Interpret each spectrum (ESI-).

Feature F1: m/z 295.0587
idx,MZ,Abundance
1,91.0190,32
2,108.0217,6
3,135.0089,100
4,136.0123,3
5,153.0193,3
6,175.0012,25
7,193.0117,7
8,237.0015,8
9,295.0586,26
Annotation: Ion C15H10F3O3-, likely [M-H]- of C15H11F3O3; structure open. Confidence 0.74. Collision energy 27.5.
Structure candidates for C15H11F3O3 [M-H]-, most likely first: O=C(Cc1cccc(C(F)(F)F)c1)c1ccc(O)cc1O 0.20; none of these 0.80

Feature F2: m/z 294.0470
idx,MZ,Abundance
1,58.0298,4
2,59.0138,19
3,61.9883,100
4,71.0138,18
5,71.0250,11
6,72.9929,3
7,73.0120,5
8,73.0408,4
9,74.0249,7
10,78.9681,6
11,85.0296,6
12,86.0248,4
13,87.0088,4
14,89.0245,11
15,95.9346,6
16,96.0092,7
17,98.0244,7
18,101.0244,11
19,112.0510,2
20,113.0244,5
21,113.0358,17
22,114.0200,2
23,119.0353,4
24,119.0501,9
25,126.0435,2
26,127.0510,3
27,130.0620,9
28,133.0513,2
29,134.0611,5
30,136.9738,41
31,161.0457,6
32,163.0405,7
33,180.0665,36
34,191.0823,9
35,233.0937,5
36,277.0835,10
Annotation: Fragments with one fitting formula: 161.0457 C6H9O5-, 113.0358 C4H5N2O2-, 101.0244 C4H5O3-, 98.0244 C4H4NO2-, 96.0092 C4H2NO2-, 89.0245 C3H5O3-, 85.0296 C4H5O2-, 74.0249 C2H4NO2-, 71.0250 C2H3N2O-, 71.0138 C3H3O2-, 59.0138 C2H3O2-. Collision energy 27.5.

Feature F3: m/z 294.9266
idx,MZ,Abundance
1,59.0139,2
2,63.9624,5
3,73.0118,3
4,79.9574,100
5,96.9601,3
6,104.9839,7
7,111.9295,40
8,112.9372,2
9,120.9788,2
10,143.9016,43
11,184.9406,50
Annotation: Reads as inorganic or metal-containing ion. Confidence 0.65. Collision energy 27.5.

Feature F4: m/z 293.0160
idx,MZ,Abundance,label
1,63.9447,25,
2,78.9682,100,CH3S2-
Annotation: Best ion formula, uncertain: C10H13O6S2-. Confidence 0.52. Collision energy 27.5.
Structure candidates for C10H14O6S2 [M-H]-, most likely first: CSSC1OC23OCC(O)C2OC(=O)C3(O)C1C 0.14; none of these 0.86

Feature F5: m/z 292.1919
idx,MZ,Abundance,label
1,156.1393,100,C9H18NO- (piece *NC(=O)CCCCCCCC)
2,157.1430,4,
3,200.1292,7,C10H18NO3- loss of C7H8
4,220.1467,4,
5,221.1546,8,C14H21O2- loss of C3H5NO
6,236.1054,6,
Annotation: Likely Nonivamide, CCCCCCCCC(=O)NCc1ccc(O)c(OC)c1 (C17H27NO3, [M-H]-). Confidence 0.74. Collision energy 27.5.
Structure candidates for C17H27NO3 [M-H]-, most likely first: Nonivamide, CCCCCCCCC(=O)NCc1ccc(O)c(OC)c1 0.74; Nordihydrocapsaicin, COc1cc(CNC(=O)CCCCCC(C)C)ccc1O 0.16; none of these 0.10

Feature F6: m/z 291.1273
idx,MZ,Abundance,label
1,120.9966,100,C3H5O3S- loss of C10H18O2
Annotation: Best ion formula, uncertain: C13H23O5S-. Likely class: Prenol lipids. Confidence 0.81. Collision energy 27.5.

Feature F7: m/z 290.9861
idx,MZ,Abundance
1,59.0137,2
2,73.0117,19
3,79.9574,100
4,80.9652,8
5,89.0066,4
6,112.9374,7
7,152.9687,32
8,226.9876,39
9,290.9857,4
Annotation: Reads as inorganic or metal-containing ion. Confidence 0.80. Collision energy 27.5.

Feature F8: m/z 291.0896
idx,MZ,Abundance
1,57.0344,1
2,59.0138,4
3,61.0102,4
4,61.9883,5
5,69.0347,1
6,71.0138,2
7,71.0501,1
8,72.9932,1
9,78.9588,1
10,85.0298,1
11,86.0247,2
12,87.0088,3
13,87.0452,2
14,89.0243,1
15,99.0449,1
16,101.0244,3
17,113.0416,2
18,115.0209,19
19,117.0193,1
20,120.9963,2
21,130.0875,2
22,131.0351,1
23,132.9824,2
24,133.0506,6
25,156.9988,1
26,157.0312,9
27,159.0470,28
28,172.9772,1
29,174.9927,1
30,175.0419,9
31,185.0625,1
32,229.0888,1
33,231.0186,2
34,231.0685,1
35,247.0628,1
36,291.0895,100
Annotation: Precursor loses C5H8O4 to 159.0470. Fragments with one fitting formula: 133.0506 C5H9O4-, 101.0244 C4H5O3-, 87.0452 C4H7O2-, 87.0088 C3H3O3-, 86.0247 C3H4NO2-, 71.0138 C3H3O2-, 59.0138 C2H3O2-. Collision energy 27.5.

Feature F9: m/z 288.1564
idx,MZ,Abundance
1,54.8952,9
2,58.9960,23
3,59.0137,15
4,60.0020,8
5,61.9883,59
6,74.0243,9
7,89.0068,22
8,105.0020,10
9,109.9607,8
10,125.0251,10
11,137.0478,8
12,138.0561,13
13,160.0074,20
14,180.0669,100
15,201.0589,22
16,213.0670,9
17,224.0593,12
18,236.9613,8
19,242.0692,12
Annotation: Fragments with one fitting formula: 138.0561 C7H8NO2-, 125.0251 C6H5O3-, 59.0137 C2H3O2-. Collision energy 27.5.

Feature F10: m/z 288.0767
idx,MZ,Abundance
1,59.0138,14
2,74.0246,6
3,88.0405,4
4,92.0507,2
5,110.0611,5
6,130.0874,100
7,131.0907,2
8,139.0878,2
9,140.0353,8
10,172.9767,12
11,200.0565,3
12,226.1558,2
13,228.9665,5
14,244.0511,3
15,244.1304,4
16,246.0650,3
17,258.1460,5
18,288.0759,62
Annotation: Fragments with one fitting formula: 140.0353 C6H6NO3-, 130.0874 C6H12NO2-, 74.0246 C2H4NO2-, 59.0138 C2H3O2-. Candidate ion formulas, none certain: C8H20NO6P2- (64% of fragment height). Collision energy 27.5.

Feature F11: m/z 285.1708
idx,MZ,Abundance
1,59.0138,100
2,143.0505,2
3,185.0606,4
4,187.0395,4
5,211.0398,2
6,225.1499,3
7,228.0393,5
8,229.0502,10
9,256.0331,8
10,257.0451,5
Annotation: Fragments with one fitting formula: 59.0138 C2H3O2-. Candidate ion formulas, none certain: C15H25O5- (37% of fragment height). Collision energy 27.5.

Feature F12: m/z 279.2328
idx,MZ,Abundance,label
1,59.0136,1,C2H3O2-
2,96.9604,1,
3,261.2219,1,C18H29O- loss of H2O
4,279.2328,100,precursor
Annotation: The ion is C18H31O2-. Confidence 0.99. Collision energy 27.5.

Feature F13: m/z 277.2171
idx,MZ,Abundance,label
1,59.0137,2,C2H3O2-
2,71.0137,1,C3H3O2-
3,127.0761,1,C7H11O2- loss of C11H18
4,233.2275,1,C17H29- loss of CO2
5,259.2068,1,C18H27O- loss of H2O
6,275.2014,1,
7,277.2170,100,precursor
Annotation: Ion C18H29O2-, likely [M-H]- of C18H30O2; structure open. Confidence 0.96. Collision energy 27.5.

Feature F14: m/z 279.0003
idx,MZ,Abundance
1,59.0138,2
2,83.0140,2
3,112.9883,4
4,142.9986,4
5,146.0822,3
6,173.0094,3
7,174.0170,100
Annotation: Candidate ion formulas, none certain: C9H11O6S2- (90% of fragment height); C8H7O11- (77% of fragment height). Top candidate: [M-H]- of C9H12O6S2. Assuming C9H11O6S2-: fragments: 142.9986 C5H3O5-, 112.9883 C4HO4-. Collision energy 27.5.

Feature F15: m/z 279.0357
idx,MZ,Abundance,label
1,59.0137,20,C2H3O2-
2,63.9624,45,
3,64.9702,19,
4,71.0137,21,C3H3O2-
5,78.9594,8,
6,78.9863,7,
7,83.0140,9,C4H3O2- loss of C5H8O8
8,85.0298,9,C4H5O2- loss of C5H6O8
9,87.0088,100,C3H3O3- loss of C6H8O7
10,89.0247,7,C3H5O3- loss of C6H6O7
11,92.0508,15,
12,96.9699,12,
13,99.0087,17,C4H3O3- loss of C5H8O7
14,105.0194,25,C3H5O4- loss of C6H6O6
15,111.0092,17,C5H3O3- loss of C4H8O7
16,112.9880,57,C4HO4- loss of C5H10O6
17,117.0560,10,C5H9O3- loss of C4H2O7
18,122.0282,7,
19,129.0197,9,C5H5O4- loss of C4H6O6
20,142.9988,20,C5H3O5- loss of C4H8O5
21,146.8987,14,
22,154.0512,13,
23,162.8937,9,
24,204.1578,8,
25,216.9029,10,
26,266.8636,6,
Annotation: Best ion formula, uncertain: C9H11O10-. Confidence 0.83. Collision energy 27.5.
Structure candidates for C9H12O10 [M-H]-, most likely first: CC(O)C(=O)OOC(=O)CC(O)(CC(=O)O)C(=O)O 0.20; O=C(O)CC(O)(CC(=O)OC(=O)C(O)CO)C(=O)O 0.04; O=C(O)CC(O)C(=O)OCOC(=O)C(O)CC(=O)O 0.04; none of these 0.72

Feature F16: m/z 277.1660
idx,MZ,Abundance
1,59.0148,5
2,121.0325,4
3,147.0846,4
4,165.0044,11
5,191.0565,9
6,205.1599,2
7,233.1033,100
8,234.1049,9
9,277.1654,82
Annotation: Candidate ion formulas, none certain: C13H25O6- (44% of fragment height). Top candidate: [M-H]- of C13H26O6. Assuming C13H25O6-: assigned ions: 233.1033 C10H17O6-, 191.0565 C7H11O6-, 59.0148 C2H3O2-. Collision energy 27.5.

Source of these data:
Study organism: Allium macrostemon
Instrument: Q Exactive
Data set: Reference metabolome of Allium macrostemon, several tissues, redundant spectra removed
